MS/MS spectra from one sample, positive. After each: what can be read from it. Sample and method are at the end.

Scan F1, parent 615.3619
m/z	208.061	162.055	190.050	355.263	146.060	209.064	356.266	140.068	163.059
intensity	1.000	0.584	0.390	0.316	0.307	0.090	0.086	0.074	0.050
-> Best ion formula, uncertain: C34H51N2O8+. Class: Steroids and steroid derivatives. tR 290 s.
Peaks:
  146.060: C9H8NO+
  162.055: C9H8NO2+
  190.050: C10H8NO3+
  208.061: C10H10NO4+
  355.263: C24H35O2+

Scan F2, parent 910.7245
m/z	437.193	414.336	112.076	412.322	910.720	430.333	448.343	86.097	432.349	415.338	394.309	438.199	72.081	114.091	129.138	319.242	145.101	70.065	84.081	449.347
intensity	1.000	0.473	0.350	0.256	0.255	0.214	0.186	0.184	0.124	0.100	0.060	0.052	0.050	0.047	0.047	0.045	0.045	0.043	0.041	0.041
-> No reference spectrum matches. No formula scored well. Fragments with one fitting formula: 86.097 C5H12N+, 72.081 C4H10N+. Commonly read as 86.097 (leucine or isoleucine immonium), though other structures fit. tR 291 s.

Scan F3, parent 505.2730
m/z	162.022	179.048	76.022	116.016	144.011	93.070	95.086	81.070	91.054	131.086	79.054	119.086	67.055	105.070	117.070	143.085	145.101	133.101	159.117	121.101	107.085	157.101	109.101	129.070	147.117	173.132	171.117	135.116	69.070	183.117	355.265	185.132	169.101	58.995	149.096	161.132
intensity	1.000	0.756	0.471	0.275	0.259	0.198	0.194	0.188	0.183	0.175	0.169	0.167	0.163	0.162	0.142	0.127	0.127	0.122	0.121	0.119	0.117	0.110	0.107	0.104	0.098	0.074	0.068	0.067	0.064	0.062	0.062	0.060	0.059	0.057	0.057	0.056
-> Best ion formula, uncertain: C27H41N2O5S+. tR 291 s.
Peaks:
  58.995: C2H3S+
  67.055: C5H7+
  69.070: C5H9+
  76.022: C2H6NS+
  79.054: C6H7+
  81.070: C6H9+
  91.054: C7H7+
  93.070: C7H9+
  95.086: C7H11+
  105.070: C8H9+
  107.085: C8H11+
  109.101: C8H13+
  116.016: C4H6NOS+
  117.070: C9H9+
  119.086: C9H11+
  129.070: C10H9+
  131.086: C10H11+
  133.101: C10H13+
  135.116: C10H15+
  143.085: C11H11+
  144.011: C5H6NO2S+
  145.101: C11H13+
  147.117: C11H15+
  149.096: C10H13O+
  157.101: C12H13+
  159.117: C12H15+
  161.132: C12H17+
  162.022: C5H8NO3S+
  169.101: C13H13+
  171.117: C13H15+
  173.132: C13H17+
  183.117: C14H15+
  185.132: C14H17+

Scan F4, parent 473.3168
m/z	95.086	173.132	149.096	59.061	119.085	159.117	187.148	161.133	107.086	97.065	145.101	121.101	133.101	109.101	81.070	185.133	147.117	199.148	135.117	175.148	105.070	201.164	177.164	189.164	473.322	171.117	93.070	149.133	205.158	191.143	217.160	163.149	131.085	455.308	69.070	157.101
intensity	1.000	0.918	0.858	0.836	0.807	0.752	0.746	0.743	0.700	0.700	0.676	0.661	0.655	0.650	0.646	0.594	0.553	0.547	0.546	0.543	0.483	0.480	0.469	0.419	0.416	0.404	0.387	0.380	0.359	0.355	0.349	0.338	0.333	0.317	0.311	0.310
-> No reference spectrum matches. Ranked ion formulas (unconfirmed): C31H41N2O2+ 0.45. Precursor loses H2O to 455.308. Fragments with one fitting formula: 173.132 C13H17+, 171.117 C13H15+, 163.149 C12H19+, 161.133 C12H17+, 159.117 C12H15+, 157.101 C12H13+, 149.133 C11H17+, 147.117 C11H15+, 145.101 C11H13+, 135.117 C10H15+, 133.101 C10H13+, 131.085 C10H11+, 119.085 C9H11+, 109.101 C8H13+, 107.086 C8H11+, 105.070 C8H9+, 95.086 C7H11+, 93.070 C7H9+, 81.070 C6H9+, 69.070 C5H9+, 59.061 C2H7N2+. tR 292 s.

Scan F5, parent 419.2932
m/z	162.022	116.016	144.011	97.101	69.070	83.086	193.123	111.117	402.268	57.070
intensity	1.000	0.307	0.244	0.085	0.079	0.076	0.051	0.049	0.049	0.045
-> Best ion formula, uncertain: C27H40NaO2+. This ion alone may not settle the call. Much of the strong signal is not assigned to this ion. tR 293 s.

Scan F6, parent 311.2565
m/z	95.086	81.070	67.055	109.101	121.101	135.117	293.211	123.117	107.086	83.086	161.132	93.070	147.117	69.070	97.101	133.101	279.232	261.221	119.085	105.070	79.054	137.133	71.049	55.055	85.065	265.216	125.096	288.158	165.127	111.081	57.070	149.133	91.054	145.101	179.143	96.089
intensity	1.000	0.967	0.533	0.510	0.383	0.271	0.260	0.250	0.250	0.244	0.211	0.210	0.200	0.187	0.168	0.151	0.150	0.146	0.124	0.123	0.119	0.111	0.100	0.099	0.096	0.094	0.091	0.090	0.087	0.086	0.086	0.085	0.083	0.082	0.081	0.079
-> Best ion formula, uncertain: C19H35O3+. A better scan would help confirm this. tR 293 s.
Peaks:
  55.055: C4H7+
  57.070: C4H9+
  67.055: C5H7+
  69.070: C5H9+
  71.049: C4H7O+
  79.054: C6H7+
  81.070: C6H9+
  83.086: C6H11+
  85.065: C5H9O+
  91.054: C7H7+
  93.070: C7H9+
  95.086: C7H11+
  97.101: C7H13+
  105.070: C8H9+
  107.086: C8H11+
  109.101: C8H13+
  111.081: C7H11O+
  119.085: C9H11+ loss of C10H24O3
  123.117: C9H15+ loss of C10H20O3
  125.096: C8H13O+ loss of C11H22O2
  133.101: C10H13+ loss of C9H22O3
  135.117: C10H15+ loss of C9H20O3
  137.133: C10H17+ loss of C9H18O3
  145.101: C11H13+ loss of C8H22O3
  147.117: C11H15+ loss of C8H20O3
  149.133: C11H17+ loss of C8H18O3
  161.132: C12H17+ loss of C7H18O3
  165.127: C11H17O+ loss of C8H18O2
  179.143: C12H19O+ loss of C7H16O2
  261.221: C18H29O+ loss of CH6O2
  265.216: C17H29O2+ loss of C2H6O
  279.232: C18H31O2+ loss of CH4O

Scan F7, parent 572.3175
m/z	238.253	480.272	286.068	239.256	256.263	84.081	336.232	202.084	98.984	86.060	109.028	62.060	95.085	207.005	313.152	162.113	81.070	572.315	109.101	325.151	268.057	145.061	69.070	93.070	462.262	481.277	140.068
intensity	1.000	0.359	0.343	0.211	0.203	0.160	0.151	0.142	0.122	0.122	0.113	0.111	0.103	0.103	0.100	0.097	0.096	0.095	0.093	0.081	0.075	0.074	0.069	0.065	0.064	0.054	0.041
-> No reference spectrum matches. Ranked ion formulas (unconfirmed): C25H51NO11P+ 0.12. Fragments with one fitting formula: 109.101 C8H13+, 95.085 C7H11+, 93.070 C7H9+, 86.060 C4H8NO+, 84.081 C5H10N+, 81.070 C6H9+, 69.070 C5H9+, 62.060 C2H8NO+. Commonly read as 84.081 (lysine or pipecolate immonium), though other structures fit. tR 294 s.

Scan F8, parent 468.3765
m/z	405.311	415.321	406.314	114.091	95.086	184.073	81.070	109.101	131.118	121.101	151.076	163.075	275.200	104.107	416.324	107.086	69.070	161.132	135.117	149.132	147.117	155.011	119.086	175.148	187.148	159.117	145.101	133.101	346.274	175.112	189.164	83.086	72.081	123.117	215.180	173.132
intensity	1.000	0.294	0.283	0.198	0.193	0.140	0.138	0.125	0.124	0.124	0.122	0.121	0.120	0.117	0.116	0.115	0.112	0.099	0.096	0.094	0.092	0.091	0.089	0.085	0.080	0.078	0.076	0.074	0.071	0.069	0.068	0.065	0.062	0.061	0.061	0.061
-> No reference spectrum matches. No formula scored well. Fragments with one fitting formula: 173.132 C13H17+, 161.132 C12H17+, 159.117 C12H15+, 149.132 C11H17+, 147.117 C11H15+, 145.101 C11H13+, 135.117 C10H15+, 133.101 C10H13+, 123.117 C9H15+, 119.086 C9H11+, 109.101 C8H13+, 107.086 C8H11+, 104.107 C5H14NO+, 95.086 C7H11+, 83.086 C6H11+, 81.070 C6H9+, 72.081 C4H10N+, 69.070 C5H9+. tR 294 s.

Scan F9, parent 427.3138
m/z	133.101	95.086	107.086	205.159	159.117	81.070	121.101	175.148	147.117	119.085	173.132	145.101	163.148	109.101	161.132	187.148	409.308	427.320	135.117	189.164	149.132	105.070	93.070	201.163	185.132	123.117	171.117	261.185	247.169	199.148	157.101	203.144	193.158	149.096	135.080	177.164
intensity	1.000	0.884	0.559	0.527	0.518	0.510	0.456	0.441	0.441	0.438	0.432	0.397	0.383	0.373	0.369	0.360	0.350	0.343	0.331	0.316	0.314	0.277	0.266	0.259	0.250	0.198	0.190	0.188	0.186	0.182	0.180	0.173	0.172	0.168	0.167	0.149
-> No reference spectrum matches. Ranked ion formulas (unconfirmed): C23H43N2O5+ 0.11. Fragments with one fitting formula: 173.132 C13H17+, 171.117 C13H15+, 163.148 C12H19+, 161.132 C12H17+, 159.117 C12H15+, 157.101 C12H13+, 149.132 C11H17+, 147.117 C11H15+, 145.101 C11H13+, 135.117 C10H15+, 133.101 C10H13+, 123.117 C9H15+, 119.085 C9H11+, 109.101 C8H13+, 107.086 C8H11+, 105.070 C8H9+, 95.086 C7H11+, 93.070 C7H9+, 81.070 C6H9+. tR 294 s.

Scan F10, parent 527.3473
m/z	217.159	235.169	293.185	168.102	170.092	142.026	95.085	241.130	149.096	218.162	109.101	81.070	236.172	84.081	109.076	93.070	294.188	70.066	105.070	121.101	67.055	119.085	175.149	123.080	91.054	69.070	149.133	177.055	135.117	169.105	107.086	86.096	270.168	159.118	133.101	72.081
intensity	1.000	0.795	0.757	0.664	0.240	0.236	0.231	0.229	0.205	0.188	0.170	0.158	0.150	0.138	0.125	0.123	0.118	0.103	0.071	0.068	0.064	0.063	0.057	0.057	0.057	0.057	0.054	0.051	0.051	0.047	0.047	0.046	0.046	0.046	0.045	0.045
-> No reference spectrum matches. Ranked ion formulas (unconfirmed): C31H47N2O5+ 0.27. Fragments with one fitting formula: 149.133 C11H17+, 135.117 C10H15+, 119.085 C9H11+, 109.101 C8H13+, 109.076 C6H9N2+, 105.070 C8H9+, 95.085 C7H11+, 93.070 C7H9+, 91.054 C7H7+, 84.081 C5H10N+, 81.070 C6H9+, 70.066 C4H8N+, 69.070 C5H9+, 67.055 C5H7+. tR 294 s.

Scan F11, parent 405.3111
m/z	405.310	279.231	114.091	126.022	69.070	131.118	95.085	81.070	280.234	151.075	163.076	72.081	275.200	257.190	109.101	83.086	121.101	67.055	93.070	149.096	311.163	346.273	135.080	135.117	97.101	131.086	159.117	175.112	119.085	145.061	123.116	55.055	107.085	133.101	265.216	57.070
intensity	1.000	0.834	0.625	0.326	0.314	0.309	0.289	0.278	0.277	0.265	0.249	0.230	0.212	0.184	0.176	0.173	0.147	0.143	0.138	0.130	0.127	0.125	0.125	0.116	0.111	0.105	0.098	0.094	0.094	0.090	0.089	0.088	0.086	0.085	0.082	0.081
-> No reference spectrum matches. No formula scored well. Fragments with one fitting formula: 159.117 C12H15+, 135.117 C10H15+, 133.101 C10H13+, 131.086 C10H11+, 123.116 C9H15+, 119.085 C9H11+, 109.101 C8H13+, 107.085 C8H11+, 97.101 C7H13+, 95.085 C7H11+, 93.070 C7H9+, 83.086 C6H11+, 81.070 C6H9+, 72.081 C4H10N+, 69.070 C5H9+, 67.055 C5H7+, 57.070 C4H9+, 55.055 C4H7+. tR 294 s.

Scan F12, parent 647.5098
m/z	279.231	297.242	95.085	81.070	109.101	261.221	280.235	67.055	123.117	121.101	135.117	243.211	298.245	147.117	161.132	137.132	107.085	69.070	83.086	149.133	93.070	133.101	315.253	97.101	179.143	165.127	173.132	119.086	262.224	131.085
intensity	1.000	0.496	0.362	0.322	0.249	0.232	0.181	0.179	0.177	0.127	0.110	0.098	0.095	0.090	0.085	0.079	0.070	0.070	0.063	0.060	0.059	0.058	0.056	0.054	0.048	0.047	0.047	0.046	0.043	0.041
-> Best ion formula, uncertain: C36H71O9+. This ion alone may not settle the call. tR 295 s.
Peaks:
  67.055: C5H7+
  69.070: C5H9+
  81.070: C6H9+
  83.086: C6H11+
  93.070: C7H9+
  95.085: C7H11+
  97.101: C7H13+
  107.085: C8H11+
  109.101: C8H13+
  119.086: C9H11+
  123.117: C9H15+
  131.085: C10H11+
  133.101: C10H13+
  135.117: C10H15+
  137.132: C10H17+
  147.117: C11H15+
  149.133: C11H17+
  161.132: C12H17+
  165.127: C11H17O+
  173.132: C13H17+
  179.143: C12H19O+
  243.211: C18H27+
  261.221: C18H29O+
  279.231: C18H31O2+
  297.242: C18H33O3+
  315.253: C18H35O4+

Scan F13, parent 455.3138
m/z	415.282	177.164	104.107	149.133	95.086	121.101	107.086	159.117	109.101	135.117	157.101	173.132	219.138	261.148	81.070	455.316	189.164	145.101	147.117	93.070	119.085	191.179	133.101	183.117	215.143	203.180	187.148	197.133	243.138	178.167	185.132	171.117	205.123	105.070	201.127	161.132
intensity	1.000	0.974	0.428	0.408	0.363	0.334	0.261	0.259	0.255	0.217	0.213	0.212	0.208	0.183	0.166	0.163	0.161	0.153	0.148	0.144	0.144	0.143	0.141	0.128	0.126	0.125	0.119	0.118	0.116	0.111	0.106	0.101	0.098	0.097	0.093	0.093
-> Best ion formula, uncertain: C29H43O4+. tR 295 s.
Peaks:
  81.070: C6H9+
  93.070: C7H9+
  95.086: C7H11+
  105.070: C8H9+
  107.086: C8H11+
  109.101: C8H13+
  119.085: C9H11+
  133.101: C10H13+
  135.117: C10H15+
  145.101: C11H13+
  147.117: C11H15+
  149.133: C11H17+
  157.101: C12H13+
  159.117: C12H15+
  161.132: C12H17+
  171.117: C13H15+
  173.132: C13H17+
  177.164: C13H21+
  183.117: C14H15+
  185.132: C14H17+
  187.148: C14H19+
  189.164: C14H21+
  191.179: C14H23+
  197.133: C15H17+
  201.127: C14H17O+
  203.180: C15H23+
  205.123: C13H17O2+
  215.143: C15H19O+
  219.138: C14H19O2+
  243.138: C16H19O2+
  261.148: C16H21O3+ loss of C13H22O
  415.282: C26H39O4+ loss of C3H4
  455.316: C29H43O4+ (precursor)

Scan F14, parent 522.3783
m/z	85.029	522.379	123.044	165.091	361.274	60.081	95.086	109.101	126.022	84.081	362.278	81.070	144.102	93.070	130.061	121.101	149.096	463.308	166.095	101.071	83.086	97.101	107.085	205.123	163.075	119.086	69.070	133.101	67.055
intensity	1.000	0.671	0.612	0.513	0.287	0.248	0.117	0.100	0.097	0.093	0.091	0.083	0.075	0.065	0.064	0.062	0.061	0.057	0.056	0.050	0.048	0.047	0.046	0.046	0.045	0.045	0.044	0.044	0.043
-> Likely formula C30H51NO6 ([M+H]+, ion C30H52NO6+). tR 296 s.
Candidates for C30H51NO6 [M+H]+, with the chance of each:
  13% C[N+](C)(C)CC(CC(=O)[O-])OC(=O)CCCCCCCCCCCCCCCCc1cc(O)cc(O)c1 (in silico)
  4% CC(CCCCCCCCCCCCCCc1cc(O)cc(O)c1)C(=O)OC(CC(=O)[O-])C[N+](C)(C)C (in silico)
  83% not listed
Peaks:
  60.081: C3H10N+
  67.055: C5H7+
  69.070: C5H9+
  81.070: C6H9+
  83.086: C6H11+
  84.081: C5H10N+
  85.029: C4H5O2+
  93.070: C7H9+
  95.086: C7H11+
  97.101: C7H13+
  107.085: C8H11+
  109.101: C8H13+
  119.086: C9H11+
  123.044: C7H7O2+
  133.101: C10H13+
  144.102: C7H14NO2+
  149.096: C10H13O+
  163.075: C10H11O2+
  165.091: C10H13O2+
  205.123: C13H17O2+
  361.274: C23H37O3+ loss of C7H15NO3
  463.308: C27H43O6+ loss of C3H9N
  522.379: C30H52NO6+ (precursor)

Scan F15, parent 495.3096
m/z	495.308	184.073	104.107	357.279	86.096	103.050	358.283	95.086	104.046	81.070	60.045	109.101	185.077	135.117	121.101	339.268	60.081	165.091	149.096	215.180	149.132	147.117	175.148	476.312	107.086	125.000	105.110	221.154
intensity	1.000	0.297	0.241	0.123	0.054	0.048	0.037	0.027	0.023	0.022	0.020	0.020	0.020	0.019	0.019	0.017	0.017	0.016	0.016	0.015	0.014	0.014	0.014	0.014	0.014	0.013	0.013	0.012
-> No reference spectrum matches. No formula scored well. Fragments with one fitting formula: 149.096 C10H13O+, 135.117 C10H15+, 109.101 C8H13+, 104.107 C5H14NO+, 95.086 C7H11+, 86.096 C5H12N+, 81.070 C6H9+, 60.081 C3H10N+, 60.045 C2H6NO+. Commonly read as 104.107 (choline), though other structures fit. tR 297 s.

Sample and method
Sample origin: Mus musculus
MS platform: Q Exactive
Study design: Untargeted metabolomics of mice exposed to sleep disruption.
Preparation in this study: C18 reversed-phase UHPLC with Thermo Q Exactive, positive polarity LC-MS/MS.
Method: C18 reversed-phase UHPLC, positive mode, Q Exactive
Treatment: sleep disruption (group not specified)
Strain: C57BL/6N
Project: ONR MouseStudy
Accession: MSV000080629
